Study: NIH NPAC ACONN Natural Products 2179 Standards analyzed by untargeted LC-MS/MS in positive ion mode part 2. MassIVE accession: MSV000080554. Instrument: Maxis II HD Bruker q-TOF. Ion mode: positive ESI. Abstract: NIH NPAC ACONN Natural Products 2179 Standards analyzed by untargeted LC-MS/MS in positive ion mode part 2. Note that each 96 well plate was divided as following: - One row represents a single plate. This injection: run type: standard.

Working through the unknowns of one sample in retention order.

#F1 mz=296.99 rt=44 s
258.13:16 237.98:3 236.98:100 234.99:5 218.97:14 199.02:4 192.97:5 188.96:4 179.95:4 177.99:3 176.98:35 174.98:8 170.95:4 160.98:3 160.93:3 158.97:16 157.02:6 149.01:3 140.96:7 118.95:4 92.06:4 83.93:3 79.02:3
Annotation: Likely inorganic or metal-containing ion. (p = 0.80)

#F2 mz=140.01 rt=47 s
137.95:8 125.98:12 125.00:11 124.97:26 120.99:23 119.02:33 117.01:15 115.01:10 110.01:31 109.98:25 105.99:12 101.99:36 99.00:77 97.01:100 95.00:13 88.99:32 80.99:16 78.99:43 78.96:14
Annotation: Tentative composition C2H7NO4P+. A better scan would help confirm this.

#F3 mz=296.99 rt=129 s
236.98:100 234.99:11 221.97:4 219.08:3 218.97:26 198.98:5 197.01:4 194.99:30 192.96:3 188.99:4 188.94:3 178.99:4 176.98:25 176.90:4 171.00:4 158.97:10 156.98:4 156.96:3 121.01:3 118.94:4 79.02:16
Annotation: Likely inorganic or metal-containing ion. (p = 0.80)

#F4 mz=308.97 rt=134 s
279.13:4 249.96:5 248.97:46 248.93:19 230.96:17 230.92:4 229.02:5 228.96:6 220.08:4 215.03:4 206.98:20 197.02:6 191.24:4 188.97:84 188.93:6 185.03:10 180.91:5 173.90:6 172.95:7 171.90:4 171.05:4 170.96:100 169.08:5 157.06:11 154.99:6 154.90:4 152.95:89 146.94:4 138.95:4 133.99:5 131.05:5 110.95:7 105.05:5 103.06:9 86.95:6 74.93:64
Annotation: Likely inorganic or metal-containing ion. (p = 0.80)

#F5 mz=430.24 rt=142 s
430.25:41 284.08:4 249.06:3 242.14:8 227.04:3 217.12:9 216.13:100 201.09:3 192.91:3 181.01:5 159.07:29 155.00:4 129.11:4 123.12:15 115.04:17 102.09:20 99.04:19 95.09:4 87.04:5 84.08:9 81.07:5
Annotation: Likely COC(=O)CCC(=O)OCCN1C(C)(C)CC(OC(=O)CCC(=O)OC)CC1(C)C (C21H35NO8, [M+H]+). (p = 0.75).
Chance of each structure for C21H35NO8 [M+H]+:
- COC(=O)CCC(=O)OCCN1C(C)(C)CC(OC(=O)CCC(=O)OC)CC1(C)C (75%)
- other (25%)

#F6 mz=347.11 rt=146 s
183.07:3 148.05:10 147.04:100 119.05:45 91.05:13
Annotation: Tentative composition C18H19O7+. Class: Cinnamic acids and derivatives. (p = 0.86)

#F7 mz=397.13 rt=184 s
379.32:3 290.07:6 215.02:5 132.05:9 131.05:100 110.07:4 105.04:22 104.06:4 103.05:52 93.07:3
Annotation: Tentative composition C22H21O7+. (p = 0.75)

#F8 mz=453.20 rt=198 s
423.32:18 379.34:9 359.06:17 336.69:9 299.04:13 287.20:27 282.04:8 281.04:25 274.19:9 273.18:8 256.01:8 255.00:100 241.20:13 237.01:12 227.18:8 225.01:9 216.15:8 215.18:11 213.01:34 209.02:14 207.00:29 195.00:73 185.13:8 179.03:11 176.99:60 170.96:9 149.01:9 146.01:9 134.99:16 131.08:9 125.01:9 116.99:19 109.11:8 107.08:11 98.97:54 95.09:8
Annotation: Tentative composition C27H25N4O3+. A better scan would help confirm this.

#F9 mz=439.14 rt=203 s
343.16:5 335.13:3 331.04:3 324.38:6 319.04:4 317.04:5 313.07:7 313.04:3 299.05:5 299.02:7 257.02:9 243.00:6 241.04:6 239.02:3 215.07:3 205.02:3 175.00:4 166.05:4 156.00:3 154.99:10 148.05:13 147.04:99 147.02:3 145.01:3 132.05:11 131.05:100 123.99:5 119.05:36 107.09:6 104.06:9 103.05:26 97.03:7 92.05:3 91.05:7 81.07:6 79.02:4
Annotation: Likely formula C24H22O8 ([M+H]+, ion C24H23O8+). (p = 0.81).
Chance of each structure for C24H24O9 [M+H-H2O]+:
- 1-O-Cinnamoyl-6-O-p-coumaroyl-b-glucopyranose, O=C(C=Cc1ccc(O)cc1)OCC1OC(OC(=O)C=Cc2ccccc2)C(O)C(O)C1O (10%)
- O=C(C=Cc1ccccc1)OCC1OC(OC(=O)C=Cc2ccc(O)cc2)C(O)C(O)C1O (4%)
- other (86%)

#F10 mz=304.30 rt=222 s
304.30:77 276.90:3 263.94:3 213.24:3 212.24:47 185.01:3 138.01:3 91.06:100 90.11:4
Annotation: Tentative composition C21H38N+. A better scan would help confirm this. (p = 0.88)

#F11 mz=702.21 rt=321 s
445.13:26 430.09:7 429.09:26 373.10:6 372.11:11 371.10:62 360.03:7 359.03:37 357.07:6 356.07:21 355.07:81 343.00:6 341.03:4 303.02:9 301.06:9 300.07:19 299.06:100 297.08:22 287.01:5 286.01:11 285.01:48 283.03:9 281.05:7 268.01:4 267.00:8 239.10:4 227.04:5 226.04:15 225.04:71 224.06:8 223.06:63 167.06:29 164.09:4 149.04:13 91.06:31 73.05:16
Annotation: Likely siloxane background ion. (p = 0.95)
